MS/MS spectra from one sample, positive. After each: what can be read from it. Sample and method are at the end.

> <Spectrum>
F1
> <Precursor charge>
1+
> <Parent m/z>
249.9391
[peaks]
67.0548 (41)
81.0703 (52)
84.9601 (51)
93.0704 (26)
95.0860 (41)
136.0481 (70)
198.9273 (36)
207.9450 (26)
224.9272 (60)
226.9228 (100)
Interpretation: Reads as inorganic or metal-containing ion. This scan alone may not settle the call. Confidence 0.78. tR 6.4 min.

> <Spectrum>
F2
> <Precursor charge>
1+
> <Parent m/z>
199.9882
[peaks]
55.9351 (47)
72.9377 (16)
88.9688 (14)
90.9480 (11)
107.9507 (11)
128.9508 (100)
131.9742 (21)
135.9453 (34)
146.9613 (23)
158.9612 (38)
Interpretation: Reads as inorganic or metal-containing ion. Confidence 0.80. tR 6.4 min.

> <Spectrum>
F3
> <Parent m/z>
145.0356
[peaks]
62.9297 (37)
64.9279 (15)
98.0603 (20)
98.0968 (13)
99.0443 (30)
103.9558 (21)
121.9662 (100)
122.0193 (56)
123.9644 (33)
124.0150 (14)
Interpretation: Reads as inorganic or metal-containing ion. This scan alone may not settle the call. Confidence 0.78. tR 6.3 min.

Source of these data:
Sample origin: Mus musculus
Instrument: Q Exactive Plus
Preparation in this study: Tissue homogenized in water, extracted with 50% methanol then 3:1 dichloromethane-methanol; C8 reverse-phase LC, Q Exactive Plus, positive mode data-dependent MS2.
Intestine segment position: C
Time: 10 days of treatment
Material: large intestine tissue
Treatment: vehicle
Health: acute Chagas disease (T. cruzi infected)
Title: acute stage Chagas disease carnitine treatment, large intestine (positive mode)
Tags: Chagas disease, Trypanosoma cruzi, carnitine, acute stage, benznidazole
